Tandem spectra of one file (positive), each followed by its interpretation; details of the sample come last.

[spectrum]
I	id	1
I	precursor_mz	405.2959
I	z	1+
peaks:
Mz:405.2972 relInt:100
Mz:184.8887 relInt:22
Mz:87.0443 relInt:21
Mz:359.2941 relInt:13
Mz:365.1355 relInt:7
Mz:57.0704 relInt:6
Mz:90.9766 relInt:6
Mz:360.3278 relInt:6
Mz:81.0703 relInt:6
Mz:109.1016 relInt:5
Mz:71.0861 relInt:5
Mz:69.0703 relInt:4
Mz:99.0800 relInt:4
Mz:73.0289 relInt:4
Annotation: Best ion formula, uncertain: C23H42NaO4+. Another ion of the same compound would help confirm this. (p = 0.67). RT = 5.3 min.
Peak formulas, by exact mass: 57.0704 C4H9+; 69.0703 C5H9+; 71.0861 C5H11+; 73.0289 C3H5O2+; 81.0703 C6H9+; 87.0443 C4H7O2+; 99.0800 C6H11O+; 109.1016 C8H13+; 359.2941 C22H40NaO2+; 405.2972 C23H42NaO4+ (precursor)

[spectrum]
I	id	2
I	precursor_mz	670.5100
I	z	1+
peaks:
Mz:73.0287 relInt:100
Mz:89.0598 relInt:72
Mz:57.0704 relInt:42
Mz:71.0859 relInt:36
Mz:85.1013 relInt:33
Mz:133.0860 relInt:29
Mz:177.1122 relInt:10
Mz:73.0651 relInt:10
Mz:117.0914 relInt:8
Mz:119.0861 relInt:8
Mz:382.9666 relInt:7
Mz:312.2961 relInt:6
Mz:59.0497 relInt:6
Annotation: C34H72NO11+; most likely C34H68O11 as [M+NH4]+. No structure assigned. (p = 0.76). RT = 5.4 min.
Peak formulas, by exact mass: 57.0704 C4H9+; 59.0497 C3H7O+; 71.0859 C5H11+; 73.0287 C3H5O2+; 73.0651 C4H9O+; 85.1013 C6H13+; 89.0598 C4H9O2+; 117.0914 C6H13O2+; 119.0861 C9H11+; 133.0860 C6H13O3+; 177.1122 C8H17O4+

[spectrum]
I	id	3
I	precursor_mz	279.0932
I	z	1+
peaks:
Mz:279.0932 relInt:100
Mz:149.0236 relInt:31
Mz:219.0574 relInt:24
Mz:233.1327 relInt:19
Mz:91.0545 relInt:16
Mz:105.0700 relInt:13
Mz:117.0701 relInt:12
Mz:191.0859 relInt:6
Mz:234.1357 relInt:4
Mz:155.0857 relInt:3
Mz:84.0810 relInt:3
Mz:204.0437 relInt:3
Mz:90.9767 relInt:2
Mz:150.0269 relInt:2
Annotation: Low-mass fragments fit 84.0810 C5H10N+. RT = 5.4 min

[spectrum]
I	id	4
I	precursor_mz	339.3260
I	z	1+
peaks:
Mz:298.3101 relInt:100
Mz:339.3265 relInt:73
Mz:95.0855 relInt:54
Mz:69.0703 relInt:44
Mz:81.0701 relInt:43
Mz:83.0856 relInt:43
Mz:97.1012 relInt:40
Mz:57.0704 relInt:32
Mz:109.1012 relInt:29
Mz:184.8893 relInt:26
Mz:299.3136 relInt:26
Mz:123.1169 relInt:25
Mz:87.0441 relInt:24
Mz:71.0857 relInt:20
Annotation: C22H43O2+; most likely C22H42O2 as [M+H]+. No structure assigned. (p = 0.77). RT = 5.4 min.
Peak formulas, by exact mass: 57.0704 C4H9+; 69.0703 C5H9+; 71.0857 C5H11+; 81.0701 C6H9+; 83.0856 C6H11+; 87.0441 C4H7O2+; 95.0855 C7H11+; 97.1012 C7H13+; 109.1012 C8H13+; 123.1169 C9H15+; 339.3265 C22H43O2+ (precursor)

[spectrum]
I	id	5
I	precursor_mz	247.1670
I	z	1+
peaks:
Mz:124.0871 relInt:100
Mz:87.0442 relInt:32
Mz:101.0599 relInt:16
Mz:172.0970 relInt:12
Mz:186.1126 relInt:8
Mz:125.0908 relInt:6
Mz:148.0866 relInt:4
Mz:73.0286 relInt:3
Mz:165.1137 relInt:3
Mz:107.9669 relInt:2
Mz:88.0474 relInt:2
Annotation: Best ion formula, uncertain: C12H19N6+. Another ion of the same compound would help confirm this. (p = 0.61). RT = 5.3 min.
Peak formulas, by exact mass: 124.0871 C6H10N3+; 148.0866 C8H10N3+

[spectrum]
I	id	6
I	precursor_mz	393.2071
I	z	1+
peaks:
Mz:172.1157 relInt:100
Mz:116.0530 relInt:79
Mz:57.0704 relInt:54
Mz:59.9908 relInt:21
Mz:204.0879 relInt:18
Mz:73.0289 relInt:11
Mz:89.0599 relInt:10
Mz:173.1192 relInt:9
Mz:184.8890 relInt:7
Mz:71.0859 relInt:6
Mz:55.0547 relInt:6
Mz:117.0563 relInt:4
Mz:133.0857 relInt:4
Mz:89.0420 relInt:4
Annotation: C18H37N2OS3+; most likely C18H36N2OS3 as [M+H]+. No structure assigned. This scan alone may not settle the call. (p = 0.82). RT = 5.3 min.
Peak formulas, by exact mass: 55.0547 C4H7+; 57.0704 C4H9+; 59.9908 CH2NS+; 71.0859 C5H11+; 116.0530 C5H10NS+; 172.1157 C9H18NS+; 204.0879 C9H18NS2+
Ranked candidates for C18H36N2OS3 [M+H]+: 0.13 CCCCN(CCCC)C(=O)SSC(=S)N(CCCC)CCCC (in silico); 0.87 not listed

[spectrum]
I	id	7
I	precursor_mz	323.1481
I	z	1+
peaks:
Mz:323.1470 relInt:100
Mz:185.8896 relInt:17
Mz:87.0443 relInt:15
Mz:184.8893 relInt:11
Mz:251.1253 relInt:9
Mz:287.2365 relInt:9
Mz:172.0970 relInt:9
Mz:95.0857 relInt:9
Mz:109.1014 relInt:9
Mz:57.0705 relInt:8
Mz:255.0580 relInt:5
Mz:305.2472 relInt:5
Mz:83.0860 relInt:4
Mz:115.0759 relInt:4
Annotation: Best ion formula, uncertain: C15H24NaO6+. This scan alone may not settle the call. (p = 0.65). RT = 5.3 min.
Peak formulas, by exact mass: 57.0705 C4H9+; 83.0860 C6H11+; 87.0443 C4H7O2+; 95.0857 C7H11+; 109.1014 C8H13+; 115.0759 C6H11O2+; 251.1253 C12H20NaO4+; 323.1470 C15H24NaO6+ (precursor)

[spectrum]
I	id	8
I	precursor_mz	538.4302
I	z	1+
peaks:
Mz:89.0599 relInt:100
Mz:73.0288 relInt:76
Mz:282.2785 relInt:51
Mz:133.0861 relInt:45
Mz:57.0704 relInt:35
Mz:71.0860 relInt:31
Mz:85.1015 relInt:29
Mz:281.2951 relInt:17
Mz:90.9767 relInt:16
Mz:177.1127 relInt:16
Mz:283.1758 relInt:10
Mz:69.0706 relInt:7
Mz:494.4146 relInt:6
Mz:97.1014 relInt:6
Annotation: Best ion formula, uncertain: C28H60NO8+. (p = 0.82). RT = 5.4 min.
Peak formulas, by exact mass: 57.0704 C4H9+; 69.0706 C5H9+; 71.0860 C5H11+; 73.0288 C3H5O2+; 85.1015 C6H13+; 97.1014 C7H13+; 282.2785 C18H36NO+; 283.1758 C12H27O7+

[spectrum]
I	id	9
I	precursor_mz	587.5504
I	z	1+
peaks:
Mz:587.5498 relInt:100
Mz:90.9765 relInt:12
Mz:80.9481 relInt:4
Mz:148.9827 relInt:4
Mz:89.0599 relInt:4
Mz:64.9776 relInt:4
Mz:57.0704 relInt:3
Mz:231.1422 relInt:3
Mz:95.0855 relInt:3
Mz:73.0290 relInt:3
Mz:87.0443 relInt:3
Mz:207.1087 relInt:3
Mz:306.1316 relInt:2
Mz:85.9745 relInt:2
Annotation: Reads as inorganic or metal-containing ion. This scan alone may not settle the call. (p = 0.78). RT = 5.3 min

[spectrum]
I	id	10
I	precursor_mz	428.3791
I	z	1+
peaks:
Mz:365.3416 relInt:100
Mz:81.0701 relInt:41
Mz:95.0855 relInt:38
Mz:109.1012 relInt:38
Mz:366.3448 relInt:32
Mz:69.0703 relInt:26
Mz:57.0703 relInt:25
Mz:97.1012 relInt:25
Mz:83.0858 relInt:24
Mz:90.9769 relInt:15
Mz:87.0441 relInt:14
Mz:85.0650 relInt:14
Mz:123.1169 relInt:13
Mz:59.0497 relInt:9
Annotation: Low-mass fragments fit 123.1169 C9H15+, 109.1012 C8H13+, 97.1012 C7H13+, 95.0855 C7H11+, 87.0441 C4H7O2+, 83.0858 C6H11+, 81.0701 C6H9+, 69.0703 C5H9+, 59.0497 C3H7O+, 57.0703 C4H9+. RT = 5.3 min

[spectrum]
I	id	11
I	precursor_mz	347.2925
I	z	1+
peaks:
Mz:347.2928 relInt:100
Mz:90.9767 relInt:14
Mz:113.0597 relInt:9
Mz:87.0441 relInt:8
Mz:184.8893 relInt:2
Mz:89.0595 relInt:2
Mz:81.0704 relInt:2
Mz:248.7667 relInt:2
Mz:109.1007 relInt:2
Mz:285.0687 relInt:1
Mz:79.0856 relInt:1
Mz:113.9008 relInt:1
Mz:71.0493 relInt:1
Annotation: The ion is C21H40NaO2+. Class: Fatty Acyls. Another ion of the same compound would help confirm this. (p = 0.97). RT = 5.3 min.
Peak formulas, by exact mass: 71.0493 C4H7O+; 81.0704 C6H9+; 87.0441 C4H7O2+; 109.1007 C8H13+; 113.0597 C6H9O2+; 347.2928 C21H40NaO2+ (precursor)

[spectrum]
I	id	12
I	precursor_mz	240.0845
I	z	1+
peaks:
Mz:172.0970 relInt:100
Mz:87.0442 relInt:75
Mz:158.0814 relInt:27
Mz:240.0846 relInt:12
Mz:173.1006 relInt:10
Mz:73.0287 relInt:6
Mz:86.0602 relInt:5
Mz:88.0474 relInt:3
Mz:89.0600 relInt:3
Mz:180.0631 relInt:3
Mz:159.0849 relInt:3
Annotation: C9H15NNaO5+; most likely C9H15NO5 as [M+Na]+. No structure assigned. Another ion of the same compound would help confirm this. (p = 0.71). RT = 5.3 min.
Peak formulas, by exact mass: 73.0287 C3H5O2+; 86.0602 C4H8NO+; 87.0442 C4H7O2+; 158.0814 C7H12NO3+; 172.0970 C8H14NO3+; 240.0846 C9H15NNaO5+ (precursor)

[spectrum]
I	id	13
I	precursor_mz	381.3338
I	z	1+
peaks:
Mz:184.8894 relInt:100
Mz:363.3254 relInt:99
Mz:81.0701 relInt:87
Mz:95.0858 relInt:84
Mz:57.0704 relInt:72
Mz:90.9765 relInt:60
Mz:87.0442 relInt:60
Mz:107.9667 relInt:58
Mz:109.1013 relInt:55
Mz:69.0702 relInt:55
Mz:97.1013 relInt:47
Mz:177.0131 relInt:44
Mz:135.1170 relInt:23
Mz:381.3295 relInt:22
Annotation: Neutral losses: H2O to 363.3254. Low-mass fragments fit 135.1170 C10H15+, 109.1013 C8H13+, 97.1013 C7H13+, 95.0858 C7H11+, 87.0442 C4H7O2+, 81.0701 C6H9+, 69.0702 C5H9+, 57.0704 C4H9+. RT = 5.4 min

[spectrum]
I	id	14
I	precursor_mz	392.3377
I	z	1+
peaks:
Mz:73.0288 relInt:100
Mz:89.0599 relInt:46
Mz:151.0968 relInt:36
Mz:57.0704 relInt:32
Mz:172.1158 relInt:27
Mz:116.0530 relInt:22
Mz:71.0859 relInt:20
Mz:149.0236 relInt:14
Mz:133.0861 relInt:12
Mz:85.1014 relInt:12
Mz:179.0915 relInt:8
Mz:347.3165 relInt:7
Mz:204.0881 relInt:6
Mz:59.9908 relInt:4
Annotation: C21H46NO5+; most likely C21H42O5 as [M+NH4]+. No structure assigned. (p = 0.76). RT = 5.3 min.
Peak formulas, by exact mass: 57.0704 C4H9+; 71.0859 C5H11+; 73.0288 C3H5O2+; 85.1014 C6H13+; 151.0968 C6H15O4+; 179.0915 C7H15O5+; 347.3165 C20H43O4+
Ranked candidates for C21H42O5 [M+NH4]+: 0.17 CCCCCCCCCCCCCCOCCOCCOCCOC=O (in silico); 0.83 not listed

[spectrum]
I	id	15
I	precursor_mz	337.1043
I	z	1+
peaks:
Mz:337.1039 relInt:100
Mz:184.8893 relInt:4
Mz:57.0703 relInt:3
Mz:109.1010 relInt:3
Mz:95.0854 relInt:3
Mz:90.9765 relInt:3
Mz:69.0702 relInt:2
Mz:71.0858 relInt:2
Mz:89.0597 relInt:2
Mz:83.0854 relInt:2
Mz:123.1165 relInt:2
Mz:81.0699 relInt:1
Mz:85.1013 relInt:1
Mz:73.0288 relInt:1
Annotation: C18H18NaO5+; most likely C18H18O5 as [M+Na]+. No structure assigned. This scan alone may not settle the call. (p = 0.76). RT = 5.3 min.
Peak formulas, by exact mass: 57.0703 C4H9+; 69.0702 C5H9+; 71.0858 C5H11+; 73.0288 C3H5O2+; 81.0699 C6H9+; 83.0854 C6H11+; 85.1013 C6H13+; 95.0854 C7H11+; 109.1010 C8H13+; 337.1039 C18H18NaO5+ (precursor)

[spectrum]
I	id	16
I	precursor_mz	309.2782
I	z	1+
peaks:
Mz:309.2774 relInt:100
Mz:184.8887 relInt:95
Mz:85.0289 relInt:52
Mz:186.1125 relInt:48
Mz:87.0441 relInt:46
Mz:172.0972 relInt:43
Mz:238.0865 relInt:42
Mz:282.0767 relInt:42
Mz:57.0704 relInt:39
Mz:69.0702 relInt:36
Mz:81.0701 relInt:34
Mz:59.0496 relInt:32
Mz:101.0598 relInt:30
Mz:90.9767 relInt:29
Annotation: Best ion formula, uncertain: C20H37O2+. (p = 0.70). RT = 5.4 min.
Peak formulas, by exact mass: 57.0704 C4H9+; 59.0496 C3H7O+; 69.0702 C5H9+; 81.0701 C6H9+; 85.0289 C4H5O2+; 87.0441 C4H7O2+; 101.0598 C5H9O2+; 309.2774 C20H37O2+ (precursor)

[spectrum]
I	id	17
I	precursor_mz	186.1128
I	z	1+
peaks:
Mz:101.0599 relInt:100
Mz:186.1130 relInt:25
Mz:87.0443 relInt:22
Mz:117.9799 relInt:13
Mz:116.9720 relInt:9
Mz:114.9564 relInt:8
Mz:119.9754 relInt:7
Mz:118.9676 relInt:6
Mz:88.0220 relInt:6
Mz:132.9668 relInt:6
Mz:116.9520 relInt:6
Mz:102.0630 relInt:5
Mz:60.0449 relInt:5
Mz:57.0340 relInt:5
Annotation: Best ion formula, uncertain: C9H16NO3+. (p = 0.63). RT = 5.4 min.
Peak formulas, by exact mass: 57.0340 C3H5O+; 60.0449 C2H6NO+; 87.0443 C4H7O2+; 101.0599 C5H9O2+; 186.1130 C9H16NO3+ (precursor)

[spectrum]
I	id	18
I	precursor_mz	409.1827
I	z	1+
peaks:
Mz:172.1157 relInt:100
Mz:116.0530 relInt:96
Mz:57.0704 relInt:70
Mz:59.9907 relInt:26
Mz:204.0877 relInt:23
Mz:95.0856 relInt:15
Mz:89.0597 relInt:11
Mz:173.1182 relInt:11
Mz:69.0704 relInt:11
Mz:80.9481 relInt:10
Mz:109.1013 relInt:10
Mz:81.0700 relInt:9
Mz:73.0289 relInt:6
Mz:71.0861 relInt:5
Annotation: Low-mass fragments fit 109.1013 C8H13+, 95.0856 C7H11+, 89.0597 C4H9O2+, 81.0700 C6H9+, 73.0289 C3H5O2+, 71.0861 C5H11+, 69.0704 C5H9+, 57.0704 C4H9+. RT = 5.4 min

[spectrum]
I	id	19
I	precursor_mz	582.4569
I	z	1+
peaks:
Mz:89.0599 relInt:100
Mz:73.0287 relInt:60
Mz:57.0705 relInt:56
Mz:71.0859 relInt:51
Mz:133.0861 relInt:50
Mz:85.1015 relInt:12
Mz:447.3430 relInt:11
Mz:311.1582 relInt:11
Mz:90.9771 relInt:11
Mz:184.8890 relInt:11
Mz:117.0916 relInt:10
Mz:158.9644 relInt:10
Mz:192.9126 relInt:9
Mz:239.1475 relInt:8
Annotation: C30H64NO9+; most likely C30H60O9 as [M+NH4]+. No structure assigned. (p = 0.81). RT = 5.4 min.
Peak formulas, by exact mass: 57.0705 C4H9+; 71.0859 C5H11+; 73.0287 C3H5O2+; 85.1015 C6H13+; 89.0599 C4H9O2+; 117.0916 C6H13O2+; 133.0861 C6H13O3+; 239.1475 C10H23O6+

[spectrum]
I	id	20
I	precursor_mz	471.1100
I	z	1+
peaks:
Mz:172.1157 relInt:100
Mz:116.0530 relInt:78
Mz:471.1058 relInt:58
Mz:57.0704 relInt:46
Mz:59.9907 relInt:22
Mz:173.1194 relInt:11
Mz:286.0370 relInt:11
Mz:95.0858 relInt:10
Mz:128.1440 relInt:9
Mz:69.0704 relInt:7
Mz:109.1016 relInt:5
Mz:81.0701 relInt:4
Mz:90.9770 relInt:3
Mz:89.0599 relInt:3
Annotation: Probably not a sample metabolite as such: aluminium adduct ion, AlC17H25O12Na+. (p = 0.61). RT = 5.4 min

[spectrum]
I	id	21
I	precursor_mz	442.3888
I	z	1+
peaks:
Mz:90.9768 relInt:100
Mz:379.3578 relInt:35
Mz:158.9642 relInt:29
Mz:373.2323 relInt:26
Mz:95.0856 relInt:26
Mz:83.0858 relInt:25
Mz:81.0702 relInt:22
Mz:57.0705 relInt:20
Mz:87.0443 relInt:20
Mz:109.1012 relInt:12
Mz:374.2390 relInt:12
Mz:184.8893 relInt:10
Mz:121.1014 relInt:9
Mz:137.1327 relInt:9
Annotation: Best ion formula, uncertain: C26H52NO4+. Some main peaks are unassigned, so the spectrum may be mixed. RT = 5.3 min

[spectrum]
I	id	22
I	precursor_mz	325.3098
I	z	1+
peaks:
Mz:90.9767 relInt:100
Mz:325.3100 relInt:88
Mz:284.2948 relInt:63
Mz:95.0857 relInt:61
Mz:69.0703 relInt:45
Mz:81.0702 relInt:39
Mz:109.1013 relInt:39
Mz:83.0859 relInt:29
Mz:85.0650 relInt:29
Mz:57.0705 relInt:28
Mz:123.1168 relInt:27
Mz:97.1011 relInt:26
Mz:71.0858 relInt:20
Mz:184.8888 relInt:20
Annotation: The ion is C21H41O2+. (p = 1.00). RT = 5.3 min.
Peak formulas, by exact mass: 57.0705 C4H9+; 69.0703 C5H9+; 71.0858 C5H11+; 81.0702 C6H9+; 83.0859 C6H11+; 85.0650 C5H9O+; 95.0857 C7H11+; 97.1011 C7H13+; 109.1013 C8H13+; 123.1168 C9H15+; 325.3100 C21H41O2+ (precursor)

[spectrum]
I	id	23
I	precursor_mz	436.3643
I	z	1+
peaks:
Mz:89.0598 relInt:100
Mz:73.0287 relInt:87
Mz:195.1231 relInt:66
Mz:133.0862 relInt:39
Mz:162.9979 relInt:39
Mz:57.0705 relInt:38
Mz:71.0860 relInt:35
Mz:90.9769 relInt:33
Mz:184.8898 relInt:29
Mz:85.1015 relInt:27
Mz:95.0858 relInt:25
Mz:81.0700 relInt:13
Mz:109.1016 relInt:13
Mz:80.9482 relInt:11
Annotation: C23H50NO6+; most likely C23H46O6 as [M+NH4]+. No structure assigned. (p = 0.83). RT = 5.3 min.
Peak formulas, by exact mass: 57.0705 C4H9+; 71.0860 C5H11+; 73.0287 C3H5O2+; 81.0700 C6H9+; 85.1015 C6H13+; 95.0858 C7H11+; 109.1016 C8H13+; 195.1231 C8H19O5+

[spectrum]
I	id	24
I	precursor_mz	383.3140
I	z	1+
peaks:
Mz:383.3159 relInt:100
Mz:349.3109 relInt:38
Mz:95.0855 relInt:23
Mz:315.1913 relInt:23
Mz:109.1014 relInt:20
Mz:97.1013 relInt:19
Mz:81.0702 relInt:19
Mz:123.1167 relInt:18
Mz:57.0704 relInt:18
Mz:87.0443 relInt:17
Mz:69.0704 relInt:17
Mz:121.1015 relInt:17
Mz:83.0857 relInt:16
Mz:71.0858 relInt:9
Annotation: Best ion formula, uncertain: C23H43O4+. This scan alone may not settle the call. (p = 0.81). RT = 5.3 min.
Peak formulas, by exact mass: 57.0704 C4H9+; 69.0704 C5H9+; 71.0858 C5H11+; 81.0702 C6H9+; 83.0857 C6H11+; 87.0443 C4H7O2+; 95.0855 C7H11+; 97.1013 C7H13+; 109.1014 C8H13+; 121.1015 C9H13+; 123.1167 C9H15+; 383.3159 C23H43O4+ (precursor)

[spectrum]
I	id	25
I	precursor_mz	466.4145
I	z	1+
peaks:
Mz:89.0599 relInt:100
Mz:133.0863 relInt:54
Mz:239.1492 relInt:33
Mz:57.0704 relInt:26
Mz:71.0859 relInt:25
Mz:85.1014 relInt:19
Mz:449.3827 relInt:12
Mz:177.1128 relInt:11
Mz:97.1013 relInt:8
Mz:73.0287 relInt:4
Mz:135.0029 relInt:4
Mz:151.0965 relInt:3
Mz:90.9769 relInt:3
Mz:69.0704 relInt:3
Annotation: [M+NH4]+ of C25H52O6; a weak lead is CCCCCCCCCCCCCCCOCCOCCOCCOCCOCCO or something close to it. Class: Organooxygen compounds. (p = 0.57). RT = 5.3 min.
Peak formulas, by exact mass: 57.0704 C4H9+; 71.0859 C5H11+; 73.0287 C3H5O2+; 85.1014 C6H13+; 97.1013 C7H13+; 239.1492 C10H23O6+; 449.3827 C25H53O6+
Ranked candidates for C25H52O6 [M+NH4]+: 0.57 CCCCCCCCCCCCCCCOCCOCCOCCOCCOCCO; 0.43 not listed

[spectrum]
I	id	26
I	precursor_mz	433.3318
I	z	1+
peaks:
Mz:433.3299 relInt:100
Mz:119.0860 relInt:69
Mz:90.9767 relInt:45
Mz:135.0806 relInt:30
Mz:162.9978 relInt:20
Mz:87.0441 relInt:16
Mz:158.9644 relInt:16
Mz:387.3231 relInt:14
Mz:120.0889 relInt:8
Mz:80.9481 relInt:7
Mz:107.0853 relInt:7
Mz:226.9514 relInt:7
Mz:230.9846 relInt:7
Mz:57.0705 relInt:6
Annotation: Best ion formula, uncertain: C27H45O4+. This scan alone may not settle the call. (p = 0.71). RT = 5.3 min.
Peak formulas, by exact mass: 57.0705 C4H9+; 87.0441 C4H7O2+; 107.0853 C8H11+; 119.0860 C9H11+; 135.0806 C9H11O+; 387.3231 C26H43O2+; 433.3299 C27H45O4+ (precursor)

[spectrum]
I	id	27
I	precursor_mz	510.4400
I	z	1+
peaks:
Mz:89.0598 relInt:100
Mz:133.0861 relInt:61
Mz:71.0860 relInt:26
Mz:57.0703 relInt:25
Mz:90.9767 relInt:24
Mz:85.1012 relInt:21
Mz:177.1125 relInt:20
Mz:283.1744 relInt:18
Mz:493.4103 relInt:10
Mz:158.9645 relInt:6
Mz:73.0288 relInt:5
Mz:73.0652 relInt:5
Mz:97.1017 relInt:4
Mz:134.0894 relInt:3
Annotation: [M+NH4]+ of C27H56O7; a weak lead is CCCCCCCCCCCCCCCOCCOCCOCCOCCOCCOCCO or something close to it. Class: Organooxygen compounds. (p = 0.64). RT = 5.2 min.
Peak formulas, by exact mass: 57.0703 C4H9+; 71.0860 C5H11+; 73.0288 C3H5O2+; 73.0652 C4H9O+; 85.1012 C6H13+; 97.1017 C7H13+; 283.1744 C12H27O7+; 493.4103 C27H57O7+
Ranked candidates for C27H56O7 [M+NH4]+: 0.64 CCCCCCCCCCCCCCCOCCOCCOCCOCCOCCOCCO; 0.36 not listed

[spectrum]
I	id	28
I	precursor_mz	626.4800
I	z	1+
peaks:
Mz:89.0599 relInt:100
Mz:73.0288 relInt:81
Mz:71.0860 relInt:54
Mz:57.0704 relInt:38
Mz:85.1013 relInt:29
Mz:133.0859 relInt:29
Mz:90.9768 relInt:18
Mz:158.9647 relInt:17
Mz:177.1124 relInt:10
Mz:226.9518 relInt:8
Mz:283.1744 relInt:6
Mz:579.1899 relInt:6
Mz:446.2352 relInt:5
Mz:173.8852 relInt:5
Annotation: Best ion formula, uncertain: C32H68NO10+. (p = 0.61). RT = 5.4 min.
Peak formulas, by exact mass: 57.0704 C4H9+; 71.0860 C5H11+; 73.0288 C3H5O2+; 85.1013 C6H13+; 89.0599 C4H9O2+; 133.0859 C6H13O3+; 177.1124 C8H17O4+; 283.1744 C12H27O7+
Ranked candidates for C32H64O10 [M+NH4]+: 0.08 CCCCCCCCCCCCCCCC(=O)OCCOCCOCCOCCOCCOCCOCCOCCO; 0.05 CCCCCCCCCCCCCOCCOCCOCCOCCOCCOCCOCCOCCC(=O)OCC; 0.87 not listed

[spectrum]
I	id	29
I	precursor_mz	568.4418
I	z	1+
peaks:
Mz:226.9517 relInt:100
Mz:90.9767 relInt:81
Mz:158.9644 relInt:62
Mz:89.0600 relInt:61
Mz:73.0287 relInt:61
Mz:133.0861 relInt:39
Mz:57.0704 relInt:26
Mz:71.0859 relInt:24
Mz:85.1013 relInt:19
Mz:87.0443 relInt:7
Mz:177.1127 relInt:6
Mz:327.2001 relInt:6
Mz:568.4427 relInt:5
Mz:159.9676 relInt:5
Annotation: Best ion formula, uncertain: C29H62NO9+. Some main peaks are unassigned, so the spectrum may be mixed. RT = 5.3 min

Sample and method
Organism or sample type: Homo sapiens
Mass spectrometer: Q Exactive
Run type: standard
Method: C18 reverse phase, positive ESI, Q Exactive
Extract: ethanol-water (9:1)
